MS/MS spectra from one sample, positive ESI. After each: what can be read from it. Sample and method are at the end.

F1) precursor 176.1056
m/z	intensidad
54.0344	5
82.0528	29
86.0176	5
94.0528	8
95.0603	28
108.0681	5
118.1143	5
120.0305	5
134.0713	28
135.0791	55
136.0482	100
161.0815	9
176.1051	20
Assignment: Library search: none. No formula scored well. By mass alone: 134.0713 C7H8N3+. RT 11.1 min.

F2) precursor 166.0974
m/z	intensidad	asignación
81.0449	3
83.0605	12	C4H7N2+ (C4H5NO lost)
95.0603	3
107.0603	4
120.0806	9
122.0712	100	C6H8N3+ (C2H4O lost)
123.0747	10
124.0869	72	C6H10N3+ (C2H2O lost)
125.0820	25
138.1023	7	C7H12N3+ (CO lost)
148.0866	9	C8H10N3+ (H2O lost)
166.0974	30	C8H12N3O+ (precursor)
Assignment: Ion C8H12N3O+, likely [M+H]+ of C8H11N3O; structure open. Confidence 0.89. RT 11.2 min.
Candidates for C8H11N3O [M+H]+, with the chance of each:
- N-[(2-methylpyrimidin-4-yl)methyl]acetamide, CC(=O)NCc1ccnc(C)n1 (0.05)
- CC(=O)Cc1cnc(C)nc1N (in silico) (0.05)
- Cc1ncc(CCC=O)c(N)n1 (in silico) (0.03)
- not listed (0.87)

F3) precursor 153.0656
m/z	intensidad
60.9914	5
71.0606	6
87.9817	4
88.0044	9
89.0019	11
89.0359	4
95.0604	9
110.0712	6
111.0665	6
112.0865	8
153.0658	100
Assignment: Composition C7H9N2O2+; not identified further. This scan alone may not settle the call. RT 11.1 min.

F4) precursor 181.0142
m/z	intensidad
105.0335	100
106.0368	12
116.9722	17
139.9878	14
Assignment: Reads as inorganic or metal-containing ion. This scan alone may not settle the call. Confidence 0.78. RT 10.4 min.

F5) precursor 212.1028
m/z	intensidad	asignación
108.0834	3
116.9946	2
133.8445	4
164.0815	4	C8H10N3O+ (CH4O2 lost)
194.0919	24	C9H12N3O2+ (H2O lost)
212.1026	100	C9H14N3O3+ (precursor)
Assignment: Ion formula probably C9H14N3O3+. Confidence 0.85. RT 10.9 min.
Candidates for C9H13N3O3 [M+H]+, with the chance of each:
- Nc1ncc(C2CCC(CO)O2)c(=O)[nH]1 (0.05)
- Nc1[nH]c(=O)ncc1C1CCC(CO)O1 (0.04)
- Nc1ccn(C2C(CO)C2CO)c(=O)n1 (0.03)
- not listed (0.88)

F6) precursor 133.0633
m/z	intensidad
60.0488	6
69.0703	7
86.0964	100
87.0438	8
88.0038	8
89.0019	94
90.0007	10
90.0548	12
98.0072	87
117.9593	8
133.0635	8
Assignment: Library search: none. No formula scored well. By mass alone: 86.0964 C5H12N+, 69.0703 C5H9+. RT 10.9 min.

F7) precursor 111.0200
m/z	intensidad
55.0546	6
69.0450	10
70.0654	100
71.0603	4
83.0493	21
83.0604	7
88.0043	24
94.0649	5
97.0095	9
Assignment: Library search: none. No formula scored well. RT 10.9 min.

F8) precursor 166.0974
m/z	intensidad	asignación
59.0609	6	C2H7N2+
83.0605	45	C4H7N2+ (C4H5NO lost)
109.0758	6	C6H9N2+ (C2H3NO lost)
120.0809	15
122.0711	71	C6H8N3+ (C2H4O lost)
123.0749	6
124.0869	100	C6H10N3+ (C2H2O lost)
125.0820	76
148.0871	22	C8H10N3+ (H2O lost)
149.0819	13
166.0974	64	C8H12N3O+ (precursor)
Assignment: Ion C8H12N3O+, likely [M+H]+ of C8H11N3O; structure open. Confidence 0.87. RT 10.6 min.
Candidates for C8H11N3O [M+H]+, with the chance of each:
- N-[(2-methylpyrimidin-4-yl)methyl]acetamide, CC(=O)NCc1ccnc(C)n1 (0.05)
- CC(=O)Cc1cnc(C)nc1N (in silico) (0.05)
- Cc1ncc(CCC=O)c(N)n1 (in silico) (0.03)
- not listed (0.87)

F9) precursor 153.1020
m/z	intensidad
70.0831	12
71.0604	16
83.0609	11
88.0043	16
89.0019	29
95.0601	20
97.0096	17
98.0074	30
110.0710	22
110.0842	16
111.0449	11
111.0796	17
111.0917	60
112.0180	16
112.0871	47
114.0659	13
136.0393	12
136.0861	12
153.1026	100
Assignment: Ion formula probably C8H13N2O+. This scan alone may not settle the call. RT 11.1 min.

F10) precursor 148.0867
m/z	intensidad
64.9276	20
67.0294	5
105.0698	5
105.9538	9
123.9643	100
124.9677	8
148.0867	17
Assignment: Composition C8H10N3+; not identified further. This ion alone may not settle the call. Much of the strong signal is not assigned to this ion. RT 10.6 min.

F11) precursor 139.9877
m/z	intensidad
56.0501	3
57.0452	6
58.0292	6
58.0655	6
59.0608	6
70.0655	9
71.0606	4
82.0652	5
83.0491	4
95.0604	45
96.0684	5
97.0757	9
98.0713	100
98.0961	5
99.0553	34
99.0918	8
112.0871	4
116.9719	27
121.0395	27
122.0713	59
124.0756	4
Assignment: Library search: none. No formula scored well. RT 10.8 min.

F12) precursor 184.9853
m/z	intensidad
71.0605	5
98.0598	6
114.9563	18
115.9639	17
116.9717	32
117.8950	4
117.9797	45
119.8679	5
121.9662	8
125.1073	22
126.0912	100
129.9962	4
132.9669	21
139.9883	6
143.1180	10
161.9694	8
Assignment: Reads as inorganic or metal-containing ion. Confidence 0.80. RT 11.3 min.

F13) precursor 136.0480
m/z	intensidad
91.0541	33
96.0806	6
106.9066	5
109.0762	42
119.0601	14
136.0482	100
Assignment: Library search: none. No formula scored well. RT 10.8 min.

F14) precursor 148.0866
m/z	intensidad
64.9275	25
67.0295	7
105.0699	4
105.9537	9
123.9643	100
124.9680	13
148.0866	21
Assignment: Ion formula probably C8H10N3+. Much of the strong signal is not assigned to this ion. RT 11.1 min.

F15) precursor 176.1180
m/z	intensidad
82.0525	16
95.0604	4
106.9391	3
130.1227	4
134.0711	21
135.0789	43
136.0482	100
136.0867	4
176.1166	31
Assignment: Ion formula probably C10H14N3+. RT 11.0 min.

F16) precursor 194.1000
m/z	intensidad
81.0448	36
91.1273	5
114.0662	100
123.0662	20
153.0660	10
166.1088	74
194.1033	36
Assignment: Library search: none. No formula scored well. By mass alone: 114.0662 C4H8N3O+, 81.0448 C4H5N2+. RT 11.2 min.

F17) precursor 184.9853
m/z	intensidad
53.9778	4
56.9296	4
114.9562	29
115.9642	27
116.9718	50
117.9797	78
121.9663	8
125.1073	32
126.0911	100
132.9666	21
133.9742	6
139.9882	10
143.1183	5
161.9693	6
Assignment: Reads as inorganic or metal-containing ion. Confidence 0.80. RT 10.8 min.

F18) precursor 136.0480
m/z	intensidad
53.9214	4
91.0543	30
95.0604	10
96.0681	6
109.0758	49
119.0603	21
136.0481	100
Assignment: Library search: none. No formula scored well. RT 11.3 min.

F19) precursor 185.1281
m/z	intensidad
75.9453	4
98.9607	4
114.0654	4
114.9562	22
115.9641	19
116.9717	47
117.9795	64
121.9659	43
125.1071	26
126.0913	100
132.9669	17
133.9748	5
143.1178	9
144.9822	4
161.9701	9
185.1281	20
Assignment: Tentatively N-[3-(2-oxopyrrolidin-1-yl)propyl]acetamide, CC(=O)NCCCN1CCCC1=O (C9H16N2O2, [M+H]+). Much of the strong signal is not assigned to this ion. RT 11.1 min.

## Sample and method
Organism: Homo sapiens
Acquired on: Q Exactive
Preparation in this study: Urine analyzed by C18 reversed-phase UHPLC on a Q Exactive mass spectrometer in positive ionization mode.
Material: urine
Clinical group: type 1 diabetes
Method: C18 RP-UHPLC positive mode, Q Exactive
Data set: SEED Grants - - Urine
MassIVE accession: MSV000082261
